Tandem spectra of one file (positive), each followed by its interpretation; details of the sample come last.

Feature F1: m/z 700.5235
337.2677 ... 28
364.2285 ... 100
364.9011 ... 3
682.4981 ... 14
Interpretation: Ion formula probably C39H75NO7P+. A better scan would help confirm this. Retention time: 20.4 min.

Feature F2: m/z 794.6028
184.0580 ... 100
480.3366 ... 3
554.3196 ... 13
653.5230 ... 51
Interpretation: Ion formula probably C46H85NO7P+. Retention time: 20.9 min.

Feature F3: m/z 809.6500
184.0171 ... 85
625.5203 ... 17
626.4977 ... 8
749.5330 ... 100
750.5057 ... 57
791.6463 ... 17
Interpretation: Ion formula probably C47H90N2O6P+. A better scan would help confirm this. Some main peaks are unassigned, so the spectrum may be mixed. Retention time: 21.1 min.

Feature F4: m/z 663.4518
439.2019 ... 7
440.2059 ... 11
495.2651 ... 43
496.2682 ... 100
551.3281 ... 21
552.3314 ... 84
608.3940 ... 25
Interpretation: [M+H]+ of C42H63O4P, probably Tris(2,4-di-tert-butylphenyl)phosphate, CC(C)(C)c1ccc(OP(=O)(Oc2ccc(C(C)(C)C)cc2C(C)(C)C)Oc2ccc(C(C)(C)C)cc2C(C)(C)C)c(C(C)(C)C)c1. Retention time: 21.1 min.

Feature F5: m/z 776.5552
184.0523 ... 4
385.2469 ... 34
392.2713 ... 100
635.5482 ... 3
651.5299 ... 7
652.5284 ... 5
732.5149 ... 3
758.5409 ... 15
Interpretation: Ion formula probably C45H79NO7P+. A better scan would help confirm this. Estimated probability 0.83. Retention time: 21.4 min.

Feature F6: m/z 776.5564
184.0194 ... 9
385.2376 ... 33 C24H33O4+
392.2496 ... 100
392.9521 ... 3
635.5228 ... 8
651.5234 ... 8
652.5014 ... 6
732.5220 ... 5
733.5032 ... 21 C42H72NO7P+•
758.5019 ... 16
Interpretation: A weak lead: PE 40:5, C45H80NO8P, [M+H-H2O]+. A better scan would help confirm this. Estimated probability 0.67. Retention time: 21.5 min.

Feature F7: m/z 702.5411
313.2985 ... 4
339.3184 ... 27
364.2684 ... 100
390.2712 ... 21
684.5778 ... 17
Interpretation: Ion formula probably C39H77NO7P+. Retention time: 21.6 min.

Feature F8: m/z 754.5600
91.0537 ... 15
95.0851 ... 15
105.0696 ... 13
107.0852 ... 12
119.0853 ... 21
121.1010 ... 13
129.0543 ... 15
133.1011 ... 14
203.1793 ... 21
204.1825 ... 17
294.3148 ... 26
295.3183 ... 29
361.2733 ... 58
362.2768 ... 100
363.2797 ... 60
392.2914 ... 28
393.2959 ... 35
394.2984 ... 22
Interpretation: Fragments with one fitting formula: 133.1011 C10H13+, 129.0543 C6H9O3+, 121.1010 C9H13+, 119.0853 C9H11+, 107.0852 C8H11+, 105.0696 C8H9+, 95.0851 C7H11+, 91.0537 C7H7+. Retention time: 21.7 min.

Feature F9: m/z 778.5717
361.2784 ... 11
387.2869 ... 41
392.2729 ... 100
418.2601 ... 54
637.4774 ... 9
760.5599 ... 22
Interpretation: Ion formula probably C45H81NO7P+. A better scan would help confirm this. Retention time: 21.8 min.

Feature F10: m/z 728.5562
337.2613 ... 23 C20H35NO3+•
392.2555 ... 100 C19H39NO5P+
710.5479 ... 13 C41H77NO6P+ (H2O lost)
Interpretation: Ion formula probably C41H79NO7P+. Estimated probability 0.61. Retention time: 22.0 min.

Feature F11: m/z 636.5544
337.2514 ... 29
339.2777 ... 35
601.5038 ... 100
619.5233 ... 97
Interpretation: The ion is C39H74NO5+. A better scan would help confirm this. Retention time: 22.4 min.

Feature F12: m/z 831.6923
124.9996 ... 4
184.0730 ... 100 C5H15NO4P+
185.0766 ... 9
Interpretation: Ion C47H96N2O7P+, likely [M+H]+ of C47H95N2O7P; structure open. Estimated probability 0.85. Retention time: 22.4 min.

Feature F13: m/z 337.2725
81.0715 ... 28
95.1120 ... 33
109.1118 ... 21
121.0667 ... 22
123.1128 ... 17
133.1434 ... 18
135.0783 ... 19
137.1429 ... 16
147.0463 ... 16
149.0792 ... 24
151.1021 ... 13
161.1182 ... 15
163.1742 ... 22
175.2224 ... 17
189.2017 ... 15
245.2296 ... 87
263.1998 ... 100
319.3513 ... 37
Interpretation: The ion is C21H37O3+. Some main peaks are unassigned, so the spectrum may be mixed. Retention time: 22.5 min.

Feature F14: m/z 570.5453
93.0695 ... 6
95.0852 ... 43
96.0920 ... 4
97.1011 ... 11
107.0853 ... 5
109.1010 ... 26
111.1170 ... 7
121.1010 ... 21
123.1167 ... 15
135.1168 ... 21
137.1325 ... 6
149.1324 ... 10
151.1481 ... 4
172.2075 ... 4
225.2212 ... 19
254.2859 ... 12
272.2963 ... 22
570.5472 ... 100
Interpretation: Fragments with one fitting formula: 151.1481 C11H19+, 149.1324 C11H17+, 137.1325 C10H17+, 135.1168 C10H15+, 123.1167 C9H15+, 121.1010 C9H13+, 111.1170 C8H15+, 109.1010 C8H13+, 107.0853 C8H11+, 97.1011 C7H13+, 95.0852 C7H11+, 93.0695 C7H9+. Retention time: 22.6 min.

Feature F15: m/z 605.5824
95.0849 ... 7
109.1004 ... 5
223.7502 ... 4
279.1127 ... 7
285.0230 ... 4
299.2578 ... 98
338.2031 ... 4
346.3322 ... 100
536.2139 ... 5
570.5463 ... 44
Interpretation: Reads as inorganic or metal-containing ion. A better scan would help confirm this. Estimated probability 0.78. Retention time: 22.6 min.

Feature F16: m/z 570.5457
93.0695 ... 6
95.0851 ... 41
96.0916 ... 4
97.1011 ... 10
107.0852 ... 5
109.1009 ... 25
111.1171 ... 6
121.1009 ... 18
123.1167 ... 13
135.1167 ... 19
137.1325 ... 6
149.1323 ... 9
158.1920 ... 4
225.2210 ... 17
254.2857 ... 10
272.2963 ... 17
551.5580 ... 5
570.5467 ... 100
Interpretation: Fragments with one fitting formula: 149.1323 C11H17+, 137.1325 C10H17+, 135.1167 C10H15+, 123.1167 C9H15+, 121.1009 C9H13+, 111.1171 C8H15+, 109.1009 C8H13+, 107.0852 C8H11+, 97.1011 C7H13+, 95.0851 C7H11+, 93.0695 C7H9+. Retention time: 22.7 min.

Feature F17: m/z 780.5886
389.3044 ... 38 C25H41O3+
392.2779 ... 100 C23H38NO4+
639.5916 ... 4
762.5994 ... 14
Interpretation: Ion formula probably C45H83NO7P+. A better scan would help confirm this. Estimated probability 0.83. Retention time: 22.8 min.

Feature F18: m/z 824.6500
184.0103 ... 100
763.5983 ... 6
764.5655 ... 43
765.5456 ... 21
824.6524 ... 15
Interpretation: The ion is C48H91NO7P+. A better scan would help confirm this. Some main peaks are unassigned, so the spectrum may be mixed. Retention time: 22.8 min.

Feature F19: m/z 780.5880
361.2546 ... 23
420.2819 ... 100
639.4965 ... 3
762.5769 ... 13 C45H81NO6P+ (H2O lost)
Interpretation: A weak lead: PE 40:3, C45H84NO8P, [M+H-H2O]+. A better scan would help confirm this. Estimated probability 0.65. Retention time: 23.0 min.

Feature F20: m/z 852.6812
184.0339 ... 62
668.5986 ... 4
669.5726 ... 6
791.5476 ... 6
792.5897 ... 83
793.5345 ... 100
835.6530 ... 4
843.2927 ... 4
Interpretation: Ion formula probably C50H95NO7P+. A better scan would help confirm this. Some main peaks are unassigned, so the spectrum may be mixed. Retention time: 23.4 min.

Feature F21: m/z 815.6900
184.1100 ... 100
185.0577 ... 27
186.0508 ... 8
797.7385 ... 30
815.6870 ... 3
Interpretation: A weak lead: SM 42:2;O2, C47H93N2O6P, [M+H]+. What was isolated is the M+2 isotope of that ion. Estimated probability 0.56. Retention time: 23.4 min.

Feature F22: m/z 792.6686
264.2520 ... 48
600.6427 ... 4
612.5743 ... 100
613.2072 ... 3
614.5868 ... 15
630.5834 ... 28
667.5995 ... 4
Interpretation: The ion is C48H90NO7+. A better scan would help confirm this. Retention time: 23.4 min.

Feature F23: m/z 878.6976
184.0163 ... 100 C7H7NO3P+
184.9733 ... 6
527.3494 ... 3
695.6293 ... 4
818.7236 ... 6
819.6857 ... 11 C50H94NO5P+•
Interpretation: Ion formula probably C52H97NO7P+. A better scan would help confirm this. Estimated probability 0.69. Retention time: 23.6 min.

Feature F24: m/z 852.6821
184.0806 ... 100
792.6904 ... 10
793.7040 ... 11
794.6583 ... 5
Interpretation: Ion formula probably C50H95NO7P+. A better scan would help confirm this. Retention time: 23.9 min.

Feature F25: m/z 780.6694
250.2805 ... 4
264.2822 ... 55
588.5854 ... 4
600.6073 ... 100 C41H78NO+ (C6H12O6 lost)
602.5897 ... 15
618.5822 ... 28 C40H76NO3+ (C7H14O4 lost)
737.5554 ... 6
Interpretation: A weak lead: HexCer 41:1;O2, C47H91NO8, [M+H-H2O]+. Estimated probability 0.60. Retention time: 23.9 min.

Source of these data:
Species: Homo sapiens
Instrument: LTQ Velos ETD
Preparation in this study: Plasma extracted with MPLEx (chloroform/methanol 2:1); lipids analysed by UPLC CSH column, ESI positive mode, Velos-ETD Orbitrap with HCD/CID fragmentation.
Material: blood plasma
Clinical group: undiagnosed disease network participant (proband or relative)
Method: LC-MS/MS lipidomics, positive mode
Data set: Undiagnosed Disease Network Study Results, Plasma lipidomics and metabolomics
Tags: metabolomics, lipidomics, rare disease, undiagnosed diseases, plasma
